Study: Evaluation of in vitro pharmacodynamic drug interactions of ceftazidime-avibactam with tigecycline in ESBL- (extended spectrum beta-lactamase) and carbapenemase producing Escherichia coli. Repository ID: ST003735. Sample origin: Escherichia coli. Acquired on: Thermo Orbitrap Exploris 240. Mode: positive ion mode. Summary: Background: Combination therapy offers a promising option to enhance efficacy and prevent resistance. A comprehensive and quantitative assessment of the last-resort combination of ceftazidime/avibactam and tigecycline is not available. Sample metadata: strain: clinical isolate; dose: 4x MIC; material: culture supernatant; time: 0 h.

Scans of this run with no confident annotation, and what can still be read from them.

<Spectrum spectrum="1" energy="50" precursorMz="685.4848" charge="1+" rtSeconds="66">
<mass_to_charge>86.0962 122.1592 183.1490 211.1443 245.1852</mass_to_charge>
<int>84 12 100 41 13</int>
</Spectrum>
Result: Ranked ion formulas (unconfirmed): C33H69N2O12+ (score 0.29, explains 89%). Low-mass fragments fit 86.0962 C5H12N+. Possible markers: 86.0962 (leucine or isoleucine immonium).

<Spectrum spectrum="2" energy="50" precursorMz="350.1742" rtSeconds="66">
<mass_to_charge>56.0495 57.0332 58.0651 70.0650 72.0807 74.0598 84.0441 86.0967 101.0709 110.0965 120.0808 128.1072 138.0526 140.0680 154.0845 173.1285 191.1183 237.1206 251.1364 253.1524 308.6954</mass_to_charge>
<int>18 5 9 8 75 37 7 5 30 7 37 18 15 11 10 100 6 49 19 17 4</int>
<assignment>"C3H6N+" "C3H5O+" "C3H8N+" "C4H8N+" "C4H10N+" "C3H8NO+" "C4H6NO+" "C5H12N+" "C4H9N2O+" "C7H12N+" "C8H10N+" "C7H14NO+" "" "" "" "C8H17N2O2+" "C11H15N2O+" "" "" "" ""</assignment>
</Spectrum>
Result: Best ion formula, uncertain: C14H28N3O5S+.
Possible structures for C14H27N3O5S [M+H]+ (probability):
30% Thr-Val-Met, CSCCC(NC(=O)C(NC(=O)C(N)C(C)O)C(C)C)C(=O)O
70% none of these

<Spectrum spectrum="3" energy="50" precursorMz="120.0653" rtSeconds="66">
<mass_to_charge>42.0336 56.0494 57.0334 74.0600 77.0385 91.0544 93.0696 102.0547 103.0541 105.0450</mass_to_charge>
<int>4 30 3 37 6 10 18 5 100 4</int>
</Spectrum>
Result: The ion is C4H10NO3+.

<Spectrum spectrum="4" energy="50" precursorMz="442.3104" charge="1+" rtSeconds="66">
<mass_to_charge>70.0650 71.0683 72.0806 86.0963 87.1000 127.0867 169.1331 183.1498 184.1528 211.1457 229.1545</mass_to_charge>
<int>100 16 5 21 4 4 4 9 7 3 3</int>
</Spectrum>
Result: Ranked ion formulas (unconfirmed): C31H40NO+ (score 0.49, explains 43%). Low-mass fragments fit 86.0963 C5H12N+, 72.0806 C4H10N+, 70.0650 C4H8N+. Possible markers: 86.0963 (leucine or isoleucine immonium), 70.0650 (proline immonium).

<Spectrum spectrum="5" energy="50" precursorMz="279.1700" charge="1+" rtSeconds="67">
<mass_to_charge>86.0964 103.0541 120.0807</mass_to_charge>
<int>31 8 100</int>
<assignment>"C5H12N+" "C8H7+" "C8H10N+"</assignment>
</Spectrum>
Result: [M+H]+ of C15H22N2O3; a weak lead is H-Phe-Leu-OH, CC(C)CC(NC(=O)C(N)Cc1ccccc1)C(=O)O or something close to it.

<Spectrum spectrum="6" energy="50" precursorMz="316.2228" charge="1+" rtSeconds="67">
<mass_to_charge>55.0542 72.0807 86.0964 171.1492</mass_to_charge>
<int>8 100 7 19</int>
<assignment>"C4H7+" "C4H10N+" "C5H12N+" "C9H19N2O+"</assignment>
</Spectrum>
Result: Likely CC(C)C(N)C(=O)NC(C(=O)NC(C(=O)O)C(C)C)C(C)C or a close isomer (C15H29N3O4, [M+H]+). Likely class: Polypeptides.
Possible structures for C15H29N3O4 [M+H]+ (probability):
77% CC(C)C(N)C(=O)NC(C(=O)NC(C(=O)O)C(C)C)C(C)C
23% none of these

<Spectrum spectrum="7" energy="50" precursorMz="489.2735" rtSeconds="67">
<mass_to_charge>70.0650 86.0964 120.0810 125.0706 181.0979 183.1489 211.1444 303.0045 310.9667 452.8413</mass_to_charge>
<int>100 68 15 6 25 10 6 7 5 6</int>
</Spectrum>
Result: Low-mass fragments fit 125.0706 C6H9N2O+, 120.0810 C8H10N+, 86.0964 C5H12N+, 70.0650 C4H8N+. Possible markers: 86.0964 (leucine or isoleucine immonium), 70.0650 (proline immonium).

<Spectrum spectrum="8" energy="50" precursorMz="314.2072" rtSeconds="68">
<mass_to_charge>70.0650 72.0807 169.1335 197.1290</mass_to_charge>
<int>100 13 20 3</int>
<assignment>"C4H8N+" "C4H10N+" "C9H17N2O+" ""</assignment>
</Spectrum>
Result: [M+H]+ of C15H27N3O4; a weak lead is Pro-Val-Val, CC(C)C(NC(=O)C(NC(=O)C1CCCN1)C(C)C)C(=O)O or something close to it.
Possible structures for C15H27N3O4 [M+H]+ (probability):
67% Pro-Val-Val, CC(C)C(NC(=O)C(NC(=O)C1CCCN1)C(C)C)C(=O)O
33% none of these

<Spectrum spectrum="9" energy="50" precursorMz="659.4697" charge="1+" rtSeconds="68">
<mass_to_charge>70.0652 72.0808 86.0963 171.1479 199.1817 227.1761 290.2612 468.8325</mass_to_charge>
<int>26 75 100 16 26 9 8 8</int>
<assignment>"C4H8N+" "C4H10N+" "C5H12N+" "" "" "C12H23N2O2+" "" ""</assignment>
</Spectrum>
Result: Best ion formula, uncertain: C32H63N6O8+.
Possible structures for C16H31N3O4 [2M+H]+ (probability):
18% Val-Leu-Val, CC(C)CC(NC(=O)C(N)C(C)C)C(=O)NC(C(=O)O)C(C)C
8% Val-Val-Ile, CCC(C)C(NC(=O)C(NC(=O)C(N)C(C)C)C(C)C)C(=O)O
5% Val-Ile-Val, CCC(C)C(NC(=O)C(N)C(C)C)C(=O)NC(C(=O)O)C(C)C
4% Val-Val-Leu, CC(C)CC(NC(=O)C(NC(=O)C(N)C(C)C)C(C)C)C(=O)O
65% none of these

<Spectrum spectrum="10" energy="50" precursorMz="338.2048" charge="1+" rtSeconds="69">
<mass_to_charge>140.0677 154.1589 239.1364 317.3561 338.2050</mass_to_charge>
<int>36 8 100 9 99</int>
<assignment>"C5H11NNaO2+" "C10H20N+" "C10H20N2NaO3+ (C5H9NO lost)" "" "C15H29N3NaO4+ precursor"</assignment>
</Spectrum>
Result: Best ion formula, uncertain: C15H29N3NaO4+.
Possible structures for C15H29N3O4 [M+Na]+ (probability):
8% Ala-Ile-Ile, CCC(C)C(NC(=O)C(NC(=O)C(C)N)C(C)CC)C(=O)O
7% CC(C)C(N)C(=O)NC(C(=O)NC(C(=O)O)C(C)C)C(C)C
6% Ile-Ala-Ile, CCC(C)C(N)C(=O)NC(C)C(=O)NC(C(=O)O)C(C)CC
79% none of these

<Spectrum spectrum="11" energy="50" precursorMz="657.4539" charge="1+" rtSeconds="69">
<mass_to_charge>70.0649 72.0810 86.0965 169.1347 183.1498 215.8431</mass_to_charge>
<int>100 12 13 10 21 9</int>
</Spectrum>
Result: Low-mass fragments fit 86.0965 C5H12N+, 72.0810 C4H10N+, 70.0649 C4H8N+. Possible markers: 70.0649 (proline immonium).

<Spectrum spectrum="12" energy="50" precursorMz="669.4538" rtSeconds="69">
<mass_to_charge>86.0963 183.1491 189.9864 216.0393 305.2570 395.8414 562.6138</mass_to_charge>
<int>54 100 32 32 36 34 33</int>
<assignment>"C5H12N+" "C10H19N2O+" "C4H2N2O7+•" "C10H6N3O3+" "C17H31N5+•" "" ""</assignment>
</Spectrum>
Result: Best ion formula, uncertain: C33H61N6O8+. This scan alone may not settle the call.

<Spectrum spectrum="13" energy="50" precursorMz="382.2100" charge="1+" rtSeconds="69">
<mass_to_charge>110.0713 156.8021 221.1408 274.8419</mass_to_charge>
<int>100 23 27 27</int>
<assignment>"C5H8N3+" "" "" ""</assignment>
</Spectrum>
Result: [M+K]+ of C17H33N3O4; a weak lead is Leu-Ile-Val, CCC(C)C(NC(=O)C(N)CC(C)C)C(=O)NC(C(=O)O)C(C)C or something close to it. This ion alone may not settle the call.

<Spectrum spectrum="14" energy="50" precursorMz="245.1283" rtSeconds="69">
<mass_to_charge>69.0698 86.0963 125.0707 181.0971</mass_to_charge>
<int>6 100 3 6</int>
<assignment>"C5H9+" "C5H12N+" "" "C9H13N2O2+ (C5H4 lost)"</assignment>
</Spectrum>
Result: [M+H]+ of C14H16N2O2; a weak lead is cyclo(L-Phe-D-Pro), O=C1NC(Cc2ccccc2)C(=O)N2CCCC12 or something close to it. The spectrum may be mixed.
Possible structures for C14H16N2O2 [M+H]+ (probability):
44% cyclo(L-Phe-D-Pro), O=C1NC(Cc2ccccc2)C(=O)N2CCCC12
56% none of these

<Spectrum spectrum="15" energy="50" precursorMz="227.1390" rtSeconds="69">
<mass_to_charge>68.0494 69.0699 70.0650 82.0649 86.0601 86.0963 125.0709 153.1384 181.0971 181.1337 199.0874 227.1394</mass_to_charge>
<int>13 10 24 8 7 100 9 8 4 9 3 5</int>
<assignment>"C4H6N+" "C5H9+" "C4H8N+" "C5H8N+" "C4H8NO+" "C5H12N+" "C6H9N2O+" "C9H17N2+ (C2H2O3 lost)" "" "C10H17N2O+ (CH2O2 lost)" "" "C11H19N2O3+ precursor"</assignment>
</Spectrum>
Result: Ion C11H19N2O3+, likely [M+H]+ of C11H18N2O3; structure open. Likely class: Carboxylic acids and derivatives. The spectrum may be mixed.
Possible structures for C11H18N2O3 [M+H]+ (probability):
8% CCC(C)C1NC(=O)C2C(O)CCN2C1=O
5% CCC(C)C1NC(=O)C2CCC(O)N2C1=O
4% cyclo(2-Hydroxy-Pro-Leu), CC(C)CC1NC(=O)C2(O)CCCN2C1=O
4% Staphyloamide A, CCC(C)C1NC(=O)C2(O)CCCN2C1=O
3% CC(C)CC1NC(=O)C2C(O)CCN2C1=O
76% none of these

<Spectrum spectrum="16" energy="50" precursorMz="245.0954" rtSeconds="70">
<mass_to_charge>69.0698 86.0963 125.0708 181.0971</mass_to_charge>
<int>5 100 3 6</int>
<assignment>"C5H9+" "C5H12N+" "" "C9H13N2O2+ (CH4OS lost)"</assignment>
</Spectrum>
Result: Ion C10H17N2O3S+, likely [M+H]+ of C10H16N2O3S; structure open. Likely class: Carboxylic acids and derivatives. The spectrum may be mixed.
Possible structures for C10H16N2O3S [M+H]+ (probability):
15% Cyclo(L-Pro-OMet), C[S+]([O-])CCC1NC(=O)C2CCCN2C1=O
85% none of these

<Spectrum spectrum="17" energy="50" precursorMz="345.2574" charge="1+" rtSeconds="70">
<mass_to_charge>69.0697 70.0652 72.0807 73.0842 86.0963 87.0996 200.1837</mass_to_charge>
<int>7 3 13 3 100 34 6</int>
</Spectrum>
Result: [M+H]+ of C17H33N3O4; a weak lead is Leu-Ile-Val, CCC(C)C(NC(=O)C(N)CC(C)C)C(=O)NC(C(=O)O)C(C)C or something close to it. What was isolated is the M+1 isotope of that ion.

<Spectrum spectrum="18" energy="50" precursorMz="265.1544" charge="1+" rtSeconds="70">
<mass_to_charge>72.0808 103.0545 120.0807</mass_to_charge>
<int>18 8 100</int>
<assignment>"C4H10N+" "C8H7+" "C8H10N+"</assignment>
</Spectrum>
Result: Likely Phenylalanylvaline, CC(C)C(NC(=O)C(N)Cc1ccccc1)C(=O)O or a close isomer (C14H20N2O3, [M+H]+). Likely class: Carboxylic acids and derivatives.
Possible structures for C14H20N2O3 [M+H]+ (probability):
79% Phenylalanylvaline, CC(C)C(NC(=O)C(N)Cc1ccccc1)C(=O)O
21% none of these

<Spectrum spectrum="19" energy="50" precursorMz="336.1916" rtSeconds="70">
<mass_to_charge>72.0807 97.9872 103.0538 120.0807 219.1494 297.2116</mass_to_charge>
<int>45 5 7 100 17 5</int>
<assignment>"C4H10N+" "C3NO3+" "C8H7+" "C8H10N+" "C13H19N2O+" ""</assignment>
</Spectrum>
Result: Ion C17H26N3O4+, likely [M+H]+ of C17H25N3O4; structure open.
Possible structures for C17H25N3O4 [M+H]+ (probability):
30% Phe-Val-Ala, CC(NC(=O)C(NC(=O)C(N)Cc1ccccc1)C(C)C)C(=O)O
9% Val-Phe-Ala, CC(NC(=O)C(Cc1ccccc1)NC(=O)C(N)C(C)C)C(=O)O
4% Val-Ala-Phe, CC(NC(=O)C(N)C(C)C)C(=O)NC(Cc1ccccc1)C(=O)O
57% none of these
